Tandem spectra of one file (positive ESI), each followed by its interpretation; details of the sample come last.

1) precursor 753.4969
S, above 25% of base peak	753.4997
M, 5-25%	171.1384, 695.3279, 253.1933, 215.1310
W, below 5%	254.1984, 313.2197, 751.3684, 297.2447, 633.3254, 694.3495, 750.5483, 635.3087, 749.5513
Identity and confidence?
Best ion formula, uncertain: C36H74NaO14+. Another ion of the same compound would help confirm this. It comes off at 5.8 min.

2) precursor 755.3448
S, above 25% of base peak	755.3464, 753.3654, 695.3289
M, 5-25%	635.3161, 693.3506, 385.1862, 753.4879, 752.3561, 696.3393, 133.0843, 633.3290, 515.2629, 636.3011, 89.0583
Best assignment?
Best ion formula, uncertain: C35H56NaO16+. Another ion of the same compound would help confirm this. It comes off at 5.7 min.

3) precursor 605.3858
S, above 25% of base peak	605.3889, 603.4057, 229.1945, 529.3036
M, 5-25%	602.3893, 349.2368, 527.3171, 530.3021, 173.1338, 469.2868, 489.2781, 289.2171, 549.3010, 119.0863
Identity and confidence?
Composition C29H58NaO11+; not identified further. Another ion of the same compound would help confirm this. It comes off at 5.9 min.

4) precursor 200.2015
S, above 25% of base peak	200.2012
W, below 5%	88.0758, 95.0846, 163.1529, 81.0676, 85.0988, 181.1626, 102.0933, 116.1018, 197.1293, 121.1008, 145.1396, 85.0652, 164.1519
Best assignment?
Likely formula C12H25NO ([M+H]+, ion C12H26NO+). It comes off at 5.6 min.

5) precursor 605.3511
S, above 25% of base peak	605.3527 [precursor]
M, 5-25%	547.3481
W, below 5%	407.1879 [C16H32NaO10+], 199.1681, 433.2022 [C18H34NaO10+], 602.4028, 451.2127 [C18H36NaO11+], 168.1088, 275.1115, 133.0848, 548.3408, 201.1789, 603.4108, 200.1776
What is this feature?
Tentatively CCCCCCCCCC(=O)OCCOCCOCCOCCOCCOCCOCCOCCOCC(=O)O (C28H54O12, [M+Na]+). This scan alone may not settle the call. It comes off at 5.6 min.
Ranked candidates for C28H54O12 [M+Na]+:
CCCCCCCCCC(=O)OCCOCCOCCOCCOCCOCCOCCOCCOCC(=O)O, p=0.69
none of these, p=0.31

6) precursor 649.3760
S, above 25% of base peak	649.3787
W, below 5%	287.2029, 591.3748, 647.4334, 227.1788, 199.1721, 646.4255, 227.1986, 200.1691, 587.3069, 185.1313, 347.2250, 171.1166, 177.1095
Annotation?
Best ion formula, uncertain: C30H58NaO13+. This scan alone may not settle the call. It comes off at 5.7 min.

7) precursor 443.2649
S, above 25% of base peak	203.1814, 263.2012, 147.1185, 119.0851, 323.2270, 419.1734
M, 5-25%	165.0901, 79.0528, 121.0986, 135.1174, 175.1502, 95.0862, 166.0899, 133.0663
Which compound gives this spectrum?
Best ion formula, uncertain: C23H39O8+. It comes off at 5.8 min.

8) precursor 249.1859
S, above 25% of base peak	249.1855 [precursor]
M, 5-25%	193.1227 [C12H17O2+ (loss of C4H8)]
W, below 5%	137.0606 [C8H9O2+], 109.0947, 128.0656, 100.8995, 232.0939, 105.0465
What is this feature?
Best ion formula, uncertain: C16H25O2+. This scan alone may not settle the call. It comes off at 5.9 min.
Ranked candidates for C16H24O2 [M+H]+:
3',5'-Bis(tert-butyl)-4'-hydroxyacetophenone, CC(=O)c1cc(C(C)(C)C)c(O)c(C(C)(C)C)c1, p=0.13
2-(3-methylbut-2-enyl)-4-pentylbenzene-1,3-diol, CCCCCc1ccc(O)c(CC=C(C)C)c1O, p=0.04
5-tert-butyl-2,2,7-trimethyl-3,4-dihydrochromen-6-ol, Cc1cc2c(c(C(C)(C)C)c1O)CCC(C)(C)O2, p=0.03
none of these, p=0.80

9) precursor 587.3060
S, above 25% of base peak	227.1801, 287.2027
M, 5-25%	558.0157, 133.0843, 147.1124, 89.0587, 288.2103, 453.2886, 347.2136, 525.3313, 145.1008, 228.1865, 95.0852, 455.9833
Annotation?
Best ion formula, uncertain: C29H47O12+. This scan alone may not settle the call. It comes off at 5.8 min.

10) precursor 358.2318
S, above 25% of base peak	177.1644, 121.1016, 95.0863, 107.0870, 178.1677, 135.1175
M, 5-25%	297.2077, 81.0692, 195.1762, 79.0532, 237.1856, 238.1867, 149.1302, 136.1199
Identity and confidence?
Small ions: 135.1175 C10H15+, 121.1016 C9H13+, 95.0863 C7H11+, 81.0692 C6H9+. It comes off at 5.7 min.

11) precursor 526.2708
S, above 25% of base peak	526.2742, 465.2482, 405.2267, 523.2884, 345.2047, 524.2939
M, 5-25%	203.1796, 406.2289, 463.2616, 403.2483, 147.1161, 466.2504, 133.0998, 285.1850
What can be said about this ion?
Small ions: 147.1161 C11H15+. It comes off at 5.8 min.

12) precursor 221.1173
S, above 25% of base peak	221.1171 [precursor]
M, 5-25%	165.0550 [C9H9O3+ (loss of C4H8)], 137.0609, 193.1221 [C12H17O2+ (loss of CO)], 204.1842, 165.0213
Best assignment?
Likely formula C13H16O3 ([M+H]+, ion C13H17O3+). It comes off at 5.7 min.
Ranked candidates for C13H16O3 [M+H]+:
4,6-dihydroxy-2-methyl-3-(3-methylbut-2-enyl)benzaldehyde, CC(C)=CCc1c(O)cc(O)c(C=O)c1C, p=0.11
COC(=O)c1ccc(O)c(CC=C(C)C)c1, p=0.05
Terreprenphenol A, CC(C)=CCc1cc(C(=O)CO)ccc1O, p=0.04
none of these, p=0.80

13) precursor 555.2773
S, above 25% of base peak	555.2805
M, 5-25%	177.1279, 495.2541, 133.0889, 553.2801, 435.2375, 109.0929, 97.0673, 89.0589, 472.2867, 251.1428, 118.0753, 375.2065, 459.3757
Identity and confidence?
Small ions: 89.0589 C4H9O2+. Commonly read as 89.0589 (polyethylene glycol unit), though other structures fit. It comes off at 5.8 min.

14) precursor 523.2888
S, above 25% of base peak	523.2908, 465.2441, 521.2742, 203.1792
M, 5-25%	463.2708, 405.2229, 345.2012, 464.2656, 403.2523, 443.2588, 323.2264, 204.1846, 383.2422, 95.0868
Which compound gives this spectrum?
Best ion formula, uncertain: C26H44NaO9+. This scan alone may not settle the call. It comes off at 5.8 min.

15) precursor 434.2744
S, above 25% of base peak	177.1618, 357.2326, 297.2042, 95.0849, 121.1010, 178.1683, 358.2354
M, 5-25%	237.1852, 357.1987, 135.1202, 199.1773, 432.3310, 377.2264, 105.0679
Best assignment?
Composition C21H40NO8+; not identified further. This scan alone may not settle the call. It comes off at 5.7 min.

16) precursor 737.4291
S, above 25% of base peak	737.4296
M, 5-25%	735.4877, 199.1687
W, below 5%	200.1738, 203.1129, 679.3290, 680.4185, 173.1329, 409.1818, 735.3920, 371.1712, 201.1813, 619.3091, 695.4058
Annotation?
Composition C34H66NaO15+; not identified further. Another ion of the same compound would help confirm this. It comes off at 5.7 min.

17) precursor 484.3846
S, above 25% of base peak	484.3848 [precursor], 467.3584 [C24H51O8+ (loss of NH3)], 327.2016 [C14H31O8+], 133.0860 [C6H13O3+], 89.0593 [C4H9O2+], 468.3615
M, 5-25%	273.2429, 141.1650, 177.1124 [C8H17O4+], 328.2054, 229.2154 [C14H29O2+], 469.3642, 134.0883, 85.1018 [C6H13+]
What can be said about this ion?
[M+NH4]+ of C24H50O8; a weak lead is CCCCCCCCCCOCCOCCOCCOCCOCCOCCOCCO or something close to it. Class: Organooxygen compounds. It comes off at 5.9 min.
Ranked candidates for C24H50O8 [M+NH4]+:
CCCCCCCCCCOCCOCCOCCOCCOCCOCCOCCO, p=0.57
CC(C)CCCCCCCOCCOCCOCCOCCOCCOCCOCCO, p=0.06
none of these, p=0.37

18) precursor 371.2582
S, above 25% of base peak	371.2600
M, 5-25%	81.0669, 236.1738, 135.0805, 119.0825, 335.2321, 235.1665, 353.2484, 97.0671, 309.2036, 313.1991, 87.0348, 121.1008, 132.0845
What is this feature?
Composition C24H35O3+; not identified further. It comes off at 5.8 min.

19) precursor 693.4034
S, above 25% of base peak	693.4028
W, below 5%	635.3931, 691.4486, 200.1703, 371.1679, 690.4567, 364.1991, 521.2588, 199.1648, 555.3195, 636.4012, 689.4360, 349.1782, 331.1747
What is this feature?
Best ion formula, uncertain: C32H62NaO14+. Another ion of the same compound would help confirm this. It comes off at 5.7 min.

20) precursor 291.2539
S, above 25% of base peak	89.0597, 151.0959 [C6H15O4+]
M, 5-25%	133.0840, 85.0999, 147.1183, 99.1172 [C7H15+], 191.0676, 98.9769
W, below 5%	251.1358, 182.1046, 133.0514
Annotation?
Likely formula C16H34O4 ([M+H]+, ion C16H35O4+). Class: Organooxygen compounds. This scan alone may not settle the call. It comes off at 5.8 min.
Ranked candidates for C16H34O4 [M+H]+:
2-[2-(2-decoxyethoxy)ethoxy]ethanol, CCCCCCCCCCOCCOCCOCCO, p=0.44
2-[2-(2-decan-2-yloxyethoxy)ethoxy]ethanol, CCCCCCCCC(C)OCCOCCOCCO, p=0.13
2-[2-(2-decan-3-yloxyethoxy)ethoxy]ethanol, CCCCCCCC(CC)OCCOCCOCCO, p=0.04
none of these, p=0.39

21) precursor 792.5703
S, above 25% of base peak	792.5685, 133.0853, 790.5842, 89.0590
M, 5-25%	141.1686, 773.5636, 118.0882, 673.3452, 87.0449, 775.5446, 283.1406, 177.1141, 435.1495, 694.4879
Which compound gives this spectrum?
Precursor loses NH3 to 775.5446. Small ions: 89.0590 C4H9O2+, 87.0449 C4H7O2+. Commonly read as 89.0590 (polyethylene glycol unit), though other structures fit. It comes off at 5.8 min.

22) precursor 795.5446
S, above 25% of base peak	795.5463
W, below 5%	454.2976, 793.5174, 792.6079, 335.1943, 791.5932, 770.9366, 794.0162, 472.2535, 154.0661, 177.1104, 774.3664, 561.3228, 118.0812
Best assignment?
Best ion formula, uncertain: C39H80NaO14+. Another ion of the same compound would help confirm this. It comes off at 5.8 min.

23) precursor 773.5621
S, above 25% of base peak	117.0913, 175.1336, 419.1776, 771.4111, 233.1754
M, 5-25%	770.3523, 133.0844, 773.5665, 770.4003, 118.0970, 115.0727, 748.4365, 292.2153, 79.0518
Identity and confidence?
Best ion formula, uncertain: C39H81O14+. It comes off at 5.8 min.

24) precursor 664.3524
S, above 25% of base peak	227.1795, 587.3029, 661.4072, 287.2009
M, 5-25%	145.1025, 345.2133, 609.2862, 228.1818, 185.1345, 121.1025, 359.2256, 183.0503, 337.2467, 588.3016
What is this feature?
Best ion formula, uncertain: C31H54NO14+. Another ion of the same compound would help confirm this. It comes off at 5.8 min.

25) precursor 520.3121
S, above 25% of base peak	203.1799 [C15H23+], 147.1171 [C11H15+], 383.2462 [C24H33NO3+•], 323.2218 [C19H31O4+], 443.2649 [C23H39O8+ (loss of C2H7NO2)], 263.2018 [C17H27O2+], 444.2625, 441.2923, 119.0819, 81.0690 [C6H9+]
M, 5-25%	121.1001, 95.0849 [C7H11+], 343.2355, 381.2656 [C22H37O5+]
Which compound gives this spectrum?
Composition C25H46NO10+; not identified further. This scan alone may not settle the call. It comes off at 5.8 min.

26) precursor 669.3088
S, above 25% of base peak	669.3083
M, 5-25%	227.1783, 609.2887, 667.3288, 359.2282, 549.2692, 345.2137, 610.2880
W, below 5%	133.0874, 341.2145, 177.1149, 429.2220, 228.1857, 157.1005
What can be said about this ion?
Composition C31H50NaO14+; not identified further. This scan alone may not settle the call. It comes off at 5.7 min.

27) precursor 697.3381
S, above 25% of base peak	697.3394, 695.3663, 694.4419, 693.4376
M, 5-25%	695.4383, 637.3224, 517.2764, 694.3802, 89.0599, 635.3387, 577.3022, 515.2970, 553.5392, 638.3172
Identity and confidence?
Best ion formula, uncertain: C33H54NaO14+. This scan alone may not settle the call. It comes off at 5.9 min.

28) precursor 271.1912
S, above 25% of base peak	151.1490 [C11H19+], 95.0852 [C7H11+]
M, 5-25%	81.0685, 109.0997, 110.1033, 262.2055, 90.0455, 213.0751, 152.1569
W, below 5%	212.1712, 266.0816, 97.1027, 169.1578 [C11H21O+]
What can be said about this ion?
Likely formula C15H26O4 ([M+H]+, ion C15H27O4+). This scan alone may not settle the call. It comes off at 5.8 min.

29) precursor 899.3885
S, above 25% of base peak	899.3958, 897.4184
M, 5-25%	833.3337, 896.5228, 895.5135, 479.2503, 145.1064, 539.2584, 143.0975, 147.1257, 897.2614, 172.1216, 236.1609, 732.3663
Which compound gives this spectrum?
Not annotated. It comes off at 5.7 min.

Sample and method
Organism: Homo sapiens
Mass spectrometer: maXis impact HD
This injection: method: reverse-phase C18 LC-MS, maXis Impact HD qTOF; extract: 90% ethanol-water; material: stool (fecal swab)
Project: American Gut Phase 1 - Metabolomics
Accession: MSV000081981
